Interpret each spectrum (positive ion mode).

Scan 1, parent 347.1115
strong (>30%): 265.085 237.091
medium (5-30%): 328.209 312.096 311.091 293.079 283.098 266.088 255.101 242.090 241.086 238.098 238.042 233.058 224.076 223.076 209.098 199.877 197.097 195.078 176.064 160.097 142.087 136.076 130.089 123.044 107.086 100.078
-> Tentative composition C18H19O7+. Confidence 0.50. Eluted at 3.2 min.
Assigned peaks: m/z 311.091 C18H15O5+ (2 H2O lost); m/z 293.079 C18H13O4+ (3 H2O lost); m/z 283.098 C17H15O4+ (CH2O2 + H2O lost); m/z 265.085 C17H13O3+ (CH6O4 lost); m/z 255.101 C16H15O3+ (C2H4O4 lost); m/z 241.086 C15H13O3+ (C3H6O4 lost); m/z 237.091 C16H13O2+ (C2H6O5 lost); m/z 233.058 C16H9O2+ (C2H10O5 lost); m/z 223.076 C15H11O2+ (C3H8O5 lost); m/z 197.097 C14H13O+ (C4H6O6 lost); m/z 107.086 C8H11+

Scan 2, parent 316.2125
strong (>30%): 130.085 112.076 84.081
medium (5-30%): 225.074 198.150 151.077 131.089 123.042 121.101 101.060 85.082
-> Ion C16H30NO5+, likely [M+H]+ of C16H29NO5; structure open. Confidence 0.71. Eluted at 3.2 min.
Assigned peaks: m/z 198.150 C11H20NO2+ (C5H10O3 lost); m/z 130.085 C6H12NO2+ (C10H18O3 lost); m/z 121.101 C9H13+ (C7H17NO5 lost); m/z 112.076 C6H10NO+; m/z 101.060 C5H9O2+; m/z 84.081 C5H10N+

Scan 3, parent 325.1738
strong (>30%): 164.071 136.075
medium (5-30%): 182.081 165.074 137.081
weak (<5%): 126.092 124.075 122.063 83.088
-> Tentative composition C16H25N2O5+. A better scan would help confirm this. Confidence 0.65. Eluted at 3.2 min.
Assigned peaks: m/z 182.081 C9H12NO3+ (C7H13NO2 lost); m/z 164.071 C9H10NO2+ (C7H15NO3 lost); m/z 136.075 C8H10NO+ (C8H15NO4 lost); m/z 126.092 C7H12NO+ (C9H13NO4 lost)

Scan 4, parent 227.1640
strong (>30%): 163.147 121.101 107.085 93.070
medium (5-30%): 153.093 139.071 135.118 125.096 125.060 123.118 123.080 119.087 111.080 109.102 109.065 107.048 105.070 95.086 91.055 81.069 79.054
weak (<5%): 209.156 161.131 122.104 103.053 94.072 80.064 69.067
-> Ion C13H23O3+, likely [M+H]+ of C13H22O3; structure open. Confidence 0.78. Eluted at 3.3 min.
Assigned peaks: m/z 135.118 C10H15+ (C3H8O3 lost); m/z 125.096 C8H13O+ (C5H10O2 lost); m/z 125.060 C7H9O2+ (C6H14O lost); m/z 123.118 C9H15+ (C4H8O3 lost); m/z 123.080 C8H11O+ (C5H12O2 lost); m/z 121.101 C9H13+ (C4H10O3 lost); m/z 111.080 C7H11O+ (C6H12O2 lost); m/z 109.102 C8H13+ (C5H10O3 lost); m/z 109.065 C7H9O+ (C6H14O2 lost); m/z 107.085 C8H11+ (C5H12O3 lost); m/z 107.048 C7H7O+ (C6H16O2 lost); m/z 105.070 C8H9+ (C5H14O3 lost); m/z 103.053 C8H7+ (C5H16O3 lost); m/z 95.086 C7H11+ (C6H12O3 lost); m/z 93.070 C7H9+ (C6H14O3 lost); m/z 91.055 C7H7+ (C6H16O3 lost); m/z 81.069 C6H9+ (C7H14O3 lost); m/z 79.054 C6H7+ (C7H16O3 lost)

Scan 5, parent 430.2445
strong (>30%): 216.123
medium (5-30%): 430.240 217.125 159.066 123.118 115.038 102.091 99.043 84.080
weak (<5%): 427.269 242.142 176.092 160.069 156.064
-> [M+H]+ of C21H35NO8, probably COC(=O)CCC(=O)OCCN1C(C)(C)CC(OC(=O)CCC(=O)OC)CC1(C)C. Class: Carboxylic acids and derivatives. Confidence 0.77. Eluted at 3.5 min.
Assigned peaks: m/z 430.240 C21H36NO8+ (precursor); m/z 216.123 C10H18NO4+; m/z 176.092 C7H14NO4+; m/z 159.066 C7H11O4+ (*CCOC(=O)CCC(=O)OC); m/z 123.118 C9H15+; m/z 115.038 C5H7O3+ (*C(=O)CCC(=O)OC); m/z 102.091 C5H12NO+; m/z 99.043 C5H7O2+; m/z 84.080 C5H10N+ tetrahydropyridinium (piperidine type)
Chance of each structure for C21H35NO8 [M+H]+: 0.77 COC(=O)CCC(=O)OCCN1C(C)(C)CC(OC(=O)CCC(=O)OC)CC1(C)C; 0.23 other

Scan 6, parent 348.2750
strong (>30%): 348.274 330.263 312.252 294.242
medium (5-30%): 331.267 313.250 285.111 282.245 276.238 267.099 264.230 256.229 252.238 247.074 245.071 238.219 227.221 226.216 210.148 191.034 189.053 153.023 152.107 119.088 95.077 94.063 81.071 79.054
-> Tentative composition C18H38NO5+. Confidence 0.81. Eluted at 3.5 min.
Assigned peaks: m/z 348.274 C18H38NO5+ (precursor); m/z 330.263 C18H36NO4+ (H2O lost); m/z 312.252 C18H34NO3+ (2 H2O lost); m/z 294.242 C18H32NO2+ (3 H2O lost); m/z 264.230 C17H30NO+ (CH8O4 lost); m/z 226.216 C14H28NO+ (C4H10O4 lost); m/z 152.107 C9H14NO+ (C9H24O4 lost); m/z 81.071 C6H9+; m/z 79.054 C6H7+

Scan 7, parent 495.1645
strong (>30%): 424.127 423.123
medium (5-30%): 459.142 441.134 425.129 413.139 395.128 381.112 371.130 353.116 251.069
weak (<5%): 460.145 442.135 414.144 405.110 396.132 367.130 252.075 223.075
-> Tentative composition C27H27O9+. Confidence 0.52. Eluted at 3.9 min.
Assigned peaks: m/z 459.142 C27H23O7+ (2 H2O lost); m/z 441.134 C27H21O6+ (3 H2O lost); m/z 423.123 C27H19O5+ (H8O4 lost); m/z 413.139 C26H21O5+ (CH6O4 lost); m/z 405.110 C27H17O4+ (H10O5 lost); m/z 395.128 C26H19O4+ (CH8O5 lost); m/z 381.112 C25H17O4+ (C2H10O5 lost); m/z 371.130 C24H19O4+ (C3H8O5 lost); m/z 367.130 C25H19O3+ (C2H8O6 lost); m/z 353.116 C24H17O3+ (C3H10O6 lost); m/z 251.069 C16H11O3+

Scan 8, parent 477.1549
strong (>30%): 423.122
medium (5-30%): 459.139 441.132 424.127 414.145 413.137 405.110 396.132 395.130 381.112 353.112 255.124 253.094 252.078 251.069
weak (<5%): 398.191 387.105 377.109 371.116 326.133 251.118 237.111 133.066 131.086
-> Ion C27H25O8+, likely [M+H]+ of C27H24O8; structure open. Confidence 0.87. Eluted at 3.9 min.
Assigned peaks: m/z 441.132 C27H21O6+ (2 H2O lost); m/z 423.122 C27H19O5+ (3 H2O lost); m/z 413.137 C26H21O5+ (CH2O2 + H2O lost); m/z 405.110 C27H17O4+ (H8O4 lost); m/z 395.130 C26H19O4+ (CH6O4 lost); m/z 387.105 C20H19O8+ (C7H6 lost); m/z 381.112 C25H17O4+ (C2H8O4 lost); m/z 251.069 C16H11O3+

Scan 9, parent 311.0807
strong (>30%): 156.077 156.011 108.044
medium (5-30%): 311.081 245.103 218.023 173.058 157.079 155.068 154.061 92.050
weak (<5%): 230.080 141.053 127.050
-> [M+H]+ of C12H14N4O4S, probably Sulfadimethoxine, COc1cc(NS(=O)(=O)c2ccc(N)cc2)nc(OC)n1. Class: Benzene and substituted derivatives. Confidence 0.79. Eluted at 3.9 min.
Assigned peaks: m/z 311.081 C12H15N4O4S+ (precursor); m/z 245.103 C12H13N4O2+ (H2O2S lost); m/z 218.023 C6H8N3O4S+ (*S(=O)(=O)Nc1cc(OC)nc(OC)n1); m/z 156.077 C6H10N3O2+ (*Nc1cc(OC)nc(OC)n1); m/z 156.011 C6H6NO2S+ (*S(=O)(=O)c1ccc(N)cc1); m/z 154.061 C6H8N3O2+ (*Nc1cc(OC)nc(OC)n1); m/z 108.044 C6H6NO+; m/z 92.050 C6H6N+ (*c1ccc(N)cc1)
Chance of each structure for C12H14N4O4S [M+H]+: 0.79 Sulfadimethoxine, COc1cc(NS(=O)(=O)c2ccc(N)cc2)nc(OC)n1; 0.09 sulphamoprine, COc1cc(OC)nc(NS(=O)(=O)c2ccc(N)cc2)n1; 0.05 Sulfadoxine, COc1ncnc(NS(=O)(=O)c2ccc(N)cc2)c1OC; 0.07 other

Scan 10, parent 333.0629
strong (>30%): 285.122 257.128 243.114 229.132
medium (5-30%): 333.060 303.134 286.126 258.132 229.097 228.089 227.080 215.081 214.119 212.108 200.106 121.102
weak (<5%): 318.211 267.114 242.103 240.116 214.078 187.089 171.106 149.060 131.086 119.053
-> Composition C12H14N4NaO4S+; not identified further. Another ion of the same compound would help confirm this. Much of the strong signal is not assigned to this ion. Eluted at 3.9 min.

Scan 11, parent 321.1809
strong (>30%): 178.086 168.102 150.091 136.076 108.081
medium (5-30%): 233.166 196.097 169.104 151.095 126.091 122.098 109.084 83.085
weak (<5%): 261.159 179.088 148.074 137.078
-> Ion C17H25N2O4+, likely [M+H]+ of C17H24N2O4; structure open. Confidence 0.89. Eluted at 4.0 min.
Assigned peaks: m/z 233.166 C14H21N2O+ (C3H4O3 lost); m/z 196.097 C10H14NO3+ (C7H11NO lost); m/z 178.086 C10H12NO2+ (C7H13NO2 lost); m/z 168.102 C9H14NO2+ (C8H11NO2 lost); m/z 150.091 C9H12NO+ (C8H13NO3 lost); m/z 136.076 C8H10NO+ (C9H15NO3 lost); m/z 126.091 C7H12NO+ (C10H13NO3 lost); m/z 122.098 C8H12N+ (C9H13NO4 lost); m/z 108.081 C7H10N+; m/z 83.085 C6H11+

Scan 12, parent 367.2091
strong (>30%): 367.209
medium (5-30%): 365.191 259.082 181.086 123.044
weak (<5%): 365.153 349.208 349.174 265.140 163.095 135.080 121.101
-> Tentative composition C18H32NaO6+. A better scan would help confirm this. Eluted at 4.0 min.

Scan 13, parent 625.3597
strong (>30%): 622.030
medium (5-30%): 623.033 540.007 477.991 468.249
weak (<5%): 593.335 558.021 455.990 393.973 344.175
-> Composition C34H49N4O7+; not identified further. A better scan would help confirm this. Much of the strong signal is not assigned to this ion. Eluted at 4.1 min.

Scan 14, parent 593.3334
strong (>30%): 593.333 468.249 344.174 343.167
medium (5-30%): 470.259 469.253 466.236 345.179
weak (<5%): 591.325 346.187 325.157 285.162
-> Ion C33H45N4O6+, likely [M+H]+ of C33H44N4O6; structure open. Confidence 0.87. Eluted at 4.1 min.
Assigned peaks: m/z 344.174 C22H22N3O+
Chance of each structure for C33H44N4O6 [M+H]+: 0.12 CCC1=C(C)C(=O)NC1CC1=NC(=Cc2[nH]c(CC3NC(=O)C(CC)C3C)c(C)c2CCC(=O)O)C(CCC(=O)O)=C1C (in silico); 0.04 CCC=C(C)C(Cc1[nH]c(C=C2N=C(CC3NC(=O)C(C)=C3CC)C(C)=C2CCC(=O)O)c(CCC(=O)O)c1C)NC=O; 0.84 other

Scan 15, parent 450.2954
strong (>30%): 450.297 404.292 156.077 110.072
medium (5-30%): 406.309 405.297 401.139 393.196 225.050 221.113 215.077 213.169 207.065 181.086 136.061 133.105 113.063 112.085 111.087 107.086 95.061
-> Ion C24H40N3O5+, likely [M+H]+ of C24H39N3O5; structure open. A better scan would help confirm this. Confidence 0.74. Eluted at 4.2 min.
Assigned peaks: m/z 450.297 C24H40N3O5+ (precursor); m/z 404.292 C23H38N3O3+ (CH2O2 lost); m/z 225.050 C9H9N2O5+; m/z 221.113 C8H17N2O5+; m/z 207.065 C11H11O4+; m/z 156.077 C6H10N3O2+; m/z 136.061 C4H10NO4+; m/z 110.072 C5H8N3+; m/z 107.086 C8H11+; m/z 95.061 C5H7N2+

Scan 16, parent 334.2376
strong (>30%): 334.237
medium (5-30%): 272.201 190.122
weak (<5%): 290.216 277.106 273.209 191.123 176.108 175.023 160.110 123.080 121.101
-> Tentative composition C20H32NO3+. Confidence 0.82. Eluted at 4.2 min.
Assigned peaks: m/z 334.237 C20H32NO3+ (precursor); m/z 272.201 C18H26NO+ (C2H6O2 lost); m/z 190.122 C12H16NO+ (C8H16O2 lost); m/z 176.108 C11H14NO+ (C9H18O2 lost); m/z 123.080 C8H11O+; m/z 121.101 C9H13+
Chance of each structure for C20H31NO3 [M+H]+: 0.10 COc1c(C=NCC2OCCO2)cc(C(C)(C)C)cc1C(C)(C)C; 0.04 COCOC(Cc1cc(C2CC2)ccn1)(C(C)=O)C(C)CC(C)C; 0.86 other

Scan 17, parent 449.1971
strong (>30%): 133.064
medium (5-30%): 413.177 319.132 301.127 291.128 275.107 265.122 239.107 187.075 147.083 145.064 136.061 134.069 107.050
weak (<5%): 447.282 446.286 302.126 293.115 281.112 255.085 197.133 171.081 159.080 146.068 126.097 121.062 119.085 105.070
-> Ion C27H29O6+, likely [M+H]+ of C27H28O6; structure open. Confidence 0.86. Eluted at 4.4 min.
Assigned peaks: m/z 413.177 C27H25O4+ (2 H2O lost); m/z 319.132 C21H19O3+ (C6H10O3 lost); m/z 275.107 C19H15O2+ (C8H14O4 lost); m/z 265.122 C18H17O2+ (C9H12O4 lost); m/z 255.085 C12H15O6+ (C15H14 lost); m/z 239.107 C16H15O2+; m/z 197.133 C15H17+; m/z 187.075 C12H11O2+; m/z 145.064 C10H9O+; m/z 133.064 C9H9O+; m/z 107.050 C7H7O+; m/z 105.070 C8H9+

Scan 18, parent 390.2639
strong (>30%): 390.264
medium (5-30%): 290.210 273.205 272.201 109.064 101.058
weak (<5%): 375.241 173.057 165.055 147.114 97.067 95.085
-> Ion C23H36NO4+, likely [M+H]+ of C23H35NO4; structure open. Confidence 0.74. Eluted at 4.5 min.
Assigned peaks: m/z 390.264 C23H36NO4+ (precursor); m/z 290.210 C18H28NO2+ (C5H8O2 lost); m/z 272.201 C18H26NO+ (C5H10O3 lost); m/z 165.055 C9H9O3+; m/z 109.064 C7H9O+; m/z 101.058 C5H9O2+; m/z 95.085 C7H11+

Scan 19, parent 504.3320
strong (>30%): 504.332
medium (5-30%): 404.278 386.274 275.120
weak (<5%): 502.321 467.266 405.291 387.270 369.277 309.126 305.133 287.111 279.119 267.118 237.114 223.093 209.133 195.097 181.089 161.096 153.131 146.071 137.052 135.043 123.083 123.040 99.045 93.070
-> Tentative composition C27H47NNaO6+. A better scan would help confirm this. Confidence 0.70. Eluted at 4.8 min.
Assigned peaks: m/z 504.332 C27H47NNaO6+ (precursor); m/z 387.270 C19H40NaO6+ (C8H7N lost); m/z 279.119 C13H20NaO5+; m/z 223.093 C10H16NaO4+; m/z 209.133 C16H17+; m/z 161.096 C11H13O+; m/z 135.043 C8H7O2+; m/z 99.045 C5H7O2+; m/z 93.070 C7H9+

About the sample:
Species: Ceratotherium simum simum
Acquired on: maXis
Preparation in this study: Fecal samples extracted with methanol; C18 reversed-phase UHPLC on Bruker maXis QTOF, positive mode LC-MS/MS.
Material: feces
Method: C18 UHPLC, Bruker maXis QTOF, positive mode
Extract: methanol
Project: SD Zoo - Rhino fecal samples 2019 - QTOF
